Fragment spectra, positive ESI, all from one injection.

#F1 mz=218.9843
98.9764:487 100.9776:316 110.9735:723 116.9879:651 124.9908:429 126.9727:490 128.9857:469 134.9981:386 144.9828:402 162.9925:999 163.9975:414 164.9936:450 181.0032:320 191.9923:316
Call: Losses from the precursor: C2H2O3 to 144.9828. Retention time: 0.3 min.

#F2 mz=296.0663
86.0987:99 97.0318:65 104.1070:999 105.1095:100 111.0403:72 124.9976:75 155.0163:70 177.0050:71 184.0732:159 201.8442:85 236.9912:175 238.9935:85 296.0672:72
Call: Losses from the precursor: C3H9N to 236.9912. Fragments with one fitting formula: 104.1070 C5H14NO+. Retention time: 0.3 min.

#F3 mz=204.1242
84.0816:88[C5H10N+] 85.0289:999[C4H5O2+] 86.0314:161 98.0670:47 102.0914:228[C5H12NO+] 103.1061:50 104.0996:50 105.0224:59 112.0356:41 122.9747:41 128.0723:70[C6H10NO2+ (C3H8O2 lost)] 129.0781:90 139.9644:55 144.1020:288[C7H14NO2+ (C2H4O2 lost)]
Call: [M]+ of C9H18NO4; a weak lead is Acetylcarnitine, CC(=O)OC(CC(=O)O)C[N+](C)(C)C or something close to it. Retention time: 0.4 min.
Possible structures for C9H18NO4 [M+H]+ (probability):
  Acetylcarnitine, CC(=O)OC(CC(=O)O)C[N+](C)(C)C (0.30)
  not listed (0.70)

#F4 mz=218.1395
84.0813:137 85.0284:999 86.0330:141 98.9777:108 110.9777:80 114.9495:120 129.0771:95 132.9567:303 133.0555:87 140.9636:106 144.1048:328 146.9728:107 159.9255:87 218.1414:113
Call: Ion formula C10H20NO4+; adduct and structure open. Retention time: 0.4 min.

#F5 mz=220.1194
90.0566:81[C3H8NO2+] 95.0486:366[C6H7O+] 96.0492:82 96.0793:155 98.0227:441[C4H4NO2+] 106.0660:79[C7H8N+] 112.0735:82 113.0594:149[C6H9O2+] 124.0760:999[C7H10NO+ (C2H8O4 lost)] 125.0791:178 142.0866:247[C7H12NO2+ (C2H6O3 lost)] 184.0976:237[C9H14NO3+ (2 H2O lost)] 185.1030:70 202.1088:131[C9H16NO4+ (H2O lost)]
Call: [M+H]+ of C9H17NO5, probably pantothenic acid, CC(C)(CO)C(O)C(=O)NCCC(=O)O. Likely class: Organooxygen compounds. Retention time: 0.7 min.
Possible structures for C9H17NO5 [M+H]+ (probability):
  pantothenic acid, CC(C)(CO)C(O)C(=O)NCCC(=O)O (0.89)
  not listed (0.11)

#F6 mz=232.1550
85.0293:999[C4H5O2+] 89.0589:101[C4H9O2+] 92.9787:99 98.9742:129 99.1048:96 109.0283:98[C6H5O2+] 111.0467:118 114.9494:104 128.0251:105 129.0756:117 144.0994:174 164.9860:148 173.0812:210[C8H13O4+ (C3H9N lost)] 217.0840:101
Call: Best ion formula, uncertain: C11H22NO4+. Retention time: 0.8 min.

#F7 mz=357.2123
84.0807:237[C5H10N+] 85.0267:183 91.0409:209 97.0476:132 99.0454:127[C5H7O2+] 102.9548:125 123.0805:130[C8H11O+] 127.0373:293 129.1016:999[C6H13N2O+] 145.0509:204 163.0600:291[C6H11O5+] 222.1181:132 240.1371:146 258.1372:140
Call: Best ion formula, uncertain: C16H29N4O5+. This scan alone may not settle the call. Retention time: 0.8 min.

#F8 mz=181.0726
83.0611:181[C4H7N2+ (C3H2N2O2 lost)] 97.9691:159 108.0557:512[C5H6N3+ (C2H3NO2 lost)] 109.0404:149[C5H5N2O+ (C2H4N2O lost)] 110.0705:301[C5H8N3+ (C2HNO2 lost)] 113.0321:200 113.9635:200 122.0592:539 123.0408:293 137.0829:312[C6H9N4+ (CO2 lost)] 138.0660:999[C6H8N3O+ (HNCO lost)] 148.0405:329 163.0614:626[C7H7N4O+ (H2O lost)] 181.0717:930[precursor]
Call: [M+H]+ of C7H8N4O2, probably Theobromine, Cn1cnc2c1c(=O)[nH]c(=O)n2C. Likely class: Imidazopyrimidines. Retention time: 0.9 min.
Possible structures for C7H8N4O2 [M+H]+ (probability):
  Theobromine, Cn1cnc2c1c(=O)[nH]c(=O)n2C (0.85)
  not listed (0.15)

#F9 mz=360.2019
84.0440:118[C4H6NO+] 84.0792:199 85.0603:120 102.0908:999[C5H12NO+] 123.1165:423[C9H15+] 127.0350:178 128.1079:143[C7H14NO+] 145.0500:156[C6H9O4+] 159.0307:286[C6H7O5+] 195.0123:110 198.0722:125 239.0213:127 313.9441:114 360.2019:273[precursor]
Call: Best ion formula, uncertain: C17H30NO7+. The call may need more than this one scan. Retention time: 1.7 min.

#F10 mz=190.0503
60.0441:40 89.0386:170[C7H5+] 90.0382:63 115.9555:57 116.0499:523[C8H6N+ (C2H2O3 lost)] 117.0533:105 134.9400:40 144.0441:392[C9H6NO+ (CH2O2 lost)] 144.0795:48 145.0481:44 162.0558:999[C9H8NO2+ (CO lost)] 162.9765:34 163.0605:209 190.0477:40
Call: [M+H]+ of C10H7NO3, probably Kynurenic acid, O=C(O)c1cc(=O)c2ccccc2[nH]1. Likely class: Quinolines and derivatives. Retention time: 1.9 min.
Possible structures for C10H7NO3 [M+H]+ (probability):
  Kynurenic acid, O=C(O)c1cc(=O)c2ccccc2[nH]1 (0.84)
  not listed (0.16)

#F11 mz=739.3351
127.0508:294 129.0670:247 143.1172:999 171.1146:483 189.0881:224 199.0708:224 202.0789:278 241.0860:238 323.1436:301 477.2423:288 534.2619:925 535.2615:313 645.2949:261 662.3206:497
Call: Not annotated. Retention time: 2.4 min.

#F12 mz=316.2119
81.0712:42[C6H9+] 84.0798:116[C5H10N+] 87.0441:62[C4H7O2+] 93.0727:51 95.0864:44[C7H11+] 101.0216:40 102.0918:999[C5H12NO+] 103.0962:160 115.0383:104[C5H7O3+] 123.1170:449[C9H15+] 124.1224:70 128.1068:126[C7H14NO+] 184.1704:62[C11H22NO+] 316.2121:284[precursor]
Call: C16H30NO5+; most likely C16H29NO5 as [M+H]+. No structure assigned. Likely class: Fatty Acyls. Retention time: 2.5 min.
Possible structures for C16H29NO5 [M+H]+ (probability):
  COC(=O)CCC(=O)OCCN1C(C)(C)CC(O)CC1(C)C (0.11)
  CC1(C)CC(OC(=O)CCCC(=O)O)CC(C)(C)N1CCO (in silico) (0.03)
  COC(=O)CCC(=O)OC1CC(C)(C)N(CCO)C(C)(C)C1 (in silico) (0.03)
  not listed (0.83)

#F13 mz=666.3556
110.0725:278[C5H8N3+] 183.1497:136[C10H19N2O+] 205.1166:79 207.0882:519 211.1443:165[C11H19N2O2+] 224.1150:202 235.0820:189 252.1093:999 253.1129:176 298.1733:98 325.1884:103 415.2542:202 462.2467:84 666.3560:470[precursor]
Call: C29H48N9O9+; most likely C29H47N9O9 as [M+H]+. No structure assigned. Likely class: Polypeptides. Retention time: 2.8 min.
Possible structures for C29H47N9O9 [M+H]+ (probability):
  CCC(C)C(NC(=O)C1CCCN1C(=O)C(CC(N)=O)NC(=O)C(N)Cc1cnc[nH]1)C(=O)NC(CO)C(=O)NC(C(=O)O)C(C)C (in silico) (0.08)
  CC(C)CC(NC(=O)C1CCCN1C(=O)C(CC(N)=O)NC(=O)C(N)Cc1cnc[nH]1)C(=O)NC(CO)C(=O)NC(C(=O)O)C(C)C (in silico) (0.05)
  not listed (0.87)

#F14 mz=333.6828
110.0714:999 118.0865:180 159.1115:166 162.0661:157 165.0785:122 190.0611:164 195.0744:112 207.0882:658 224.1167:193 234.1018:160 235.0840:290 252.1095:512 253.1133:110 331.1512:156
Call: Fragments with one fitting formula: 118.0865 C5H12NO2+. Retention time: 2.8 min.

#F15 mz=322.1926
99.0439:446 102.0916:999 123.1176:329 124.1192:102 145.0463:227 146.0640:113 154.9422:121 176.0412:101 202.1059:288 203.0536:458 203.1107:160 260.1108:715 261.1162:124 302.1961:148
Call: Fragments with one fitting formula: 123.1176 C9H15+. Retention time: 2.9 min.

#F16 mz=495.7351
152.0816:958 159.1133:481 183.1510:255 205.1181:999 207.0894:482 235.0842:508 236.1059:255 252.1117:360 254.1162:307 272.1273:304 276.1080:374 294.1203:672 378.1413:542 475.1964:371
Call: No confident match or formula. Retention time: 3.0 min.

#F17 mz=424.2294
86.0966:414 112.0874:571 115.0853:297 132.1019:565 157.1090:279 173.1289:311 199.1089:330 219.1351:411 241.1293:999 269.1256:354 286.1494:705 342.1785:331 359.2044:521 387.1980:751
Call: Fragments with one fitting formula: 115.0853 C5H11N2O+, 86.0966 C5H12N+. Retention time: 3.0 min.

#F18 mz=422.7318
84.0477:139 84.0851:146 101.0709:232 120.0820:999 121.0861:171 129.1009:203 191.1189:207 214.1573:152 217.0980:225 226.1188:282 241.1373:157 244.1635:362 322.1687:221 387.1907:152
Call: Fragments with one fitting formula: 101.0709 C4H9N2O+. Retention time: 3.1 min.

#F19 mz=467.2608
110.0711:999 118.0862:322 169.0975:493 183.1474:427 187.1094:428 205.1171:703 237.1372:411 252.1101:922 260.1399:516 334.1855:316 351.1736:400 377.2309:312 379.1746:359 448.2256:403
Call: Fragments with one fitting formula: 118.0862 C5H12NO2+. Retention time: 3.1 min.

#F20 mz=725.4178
119.0831:437[C4H11N2O2+] 183.1491:383[C10H19N2O+] 195.0763:217[C9H11N2O3+] 211.1445:548[C11H19N2O2+] 215.1405:999[C10H19N2O3+] 228.1709:249[C11H22N3O2+] 230.1146:962 282.1813:979[C14H24N3O3+] 440.2498:264 494.2775:245 496.3117:361 497.3152:293 511.2850:899 512.2917:220
Call: C33H57N8O10+; most likely C33H56N8O10 as [M+H]+. No structure assigned. Retention time: 3.2 min.

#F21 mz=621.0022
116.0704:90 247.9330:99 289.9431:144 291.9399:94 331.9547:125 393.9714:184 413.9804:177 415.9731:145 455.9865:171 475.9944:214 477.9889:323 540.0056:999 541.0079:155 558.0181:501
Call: Reads as inorganic or metal-containing ion. Retention time: 3.2 min.

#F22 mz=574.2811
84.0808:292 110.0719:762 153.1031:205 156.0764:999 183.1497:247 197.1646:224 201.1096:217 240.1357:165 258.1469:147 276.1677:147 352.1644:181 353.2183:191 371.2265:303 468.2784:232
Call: Fragments with one fitting formula: 84.0808 C5H10N+. Retention time: 3.2 min.

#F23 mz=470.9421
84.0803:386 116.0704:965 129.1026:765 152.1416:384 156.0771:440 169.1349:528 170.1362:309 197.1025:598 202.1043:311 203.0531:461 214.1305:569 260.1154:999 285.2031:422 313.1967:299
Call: Fragments with one fitting formula: 116.0704 C5H10NO2+, 84.0803 C5H10N+. Retention time: 3.3 min.

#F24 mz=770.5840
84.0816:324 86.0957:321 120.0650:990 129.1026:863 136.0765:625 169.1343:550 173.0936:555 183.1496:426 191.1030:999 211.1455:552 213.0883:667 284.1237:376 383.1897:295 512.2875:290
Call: Fragments with one fitting formula: 120.0650 C4H10NO3+, 86.0957 C5H12N+, 84.0816 C5H10N+. Retention time: 3.3 min.

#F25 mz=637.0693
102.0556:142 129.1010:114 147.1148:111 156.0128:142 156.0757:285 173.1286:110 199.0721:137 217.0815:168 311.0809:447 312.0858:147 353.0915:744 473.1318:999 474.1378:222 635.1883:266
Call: Fragments with one fitting formula: 102.0556 C4H8NO2+. Retention time: 3.3 min.

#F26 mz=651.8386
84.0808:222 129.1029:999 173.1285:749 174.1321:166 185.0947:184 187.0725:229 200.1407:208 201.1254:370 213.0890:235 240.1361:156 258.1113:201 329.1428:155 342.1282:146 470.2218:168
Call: Fragments with one fitting formula: 84.0808 C5H10N+. Retention time: 3.4 min.

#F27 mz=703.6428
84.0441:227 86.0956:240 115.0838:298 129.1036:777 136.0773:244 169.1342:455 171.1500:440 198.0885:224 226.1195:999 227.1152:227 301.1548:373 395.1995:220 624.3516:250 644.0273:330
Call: Fragments with one fitting formula: 86.0956 C5H12N+. Retention time: 3.4 min.

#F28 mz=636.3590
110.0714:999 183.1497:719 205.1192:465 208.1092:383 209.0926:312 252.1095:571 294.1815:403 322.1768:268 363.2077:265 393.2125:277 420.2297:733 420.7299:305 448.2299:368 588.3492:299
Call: Unassigned. Retention time: 3.4 min.

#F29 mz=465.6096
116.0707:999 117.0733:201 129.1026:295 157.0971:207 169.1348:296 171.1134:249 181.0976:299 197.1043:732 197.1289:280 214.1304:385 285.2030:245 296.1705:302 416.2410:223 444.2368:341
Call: Fragments with one fitting formula: 116.0707 C5H10NO2+. Retention time: 3.5 min.

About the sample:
Source: Homo sapiens
Acquired on: maXis
Study design: Untargeted LC-MS metabolomics of human breast milk samples to detect maternal drugs and dietary compounds in milk. The runs are milk samples from mothers plus blanks; there is no experimental group design.
Method: RPLC positive mode, maXis impact HD
Material: breast milk
Data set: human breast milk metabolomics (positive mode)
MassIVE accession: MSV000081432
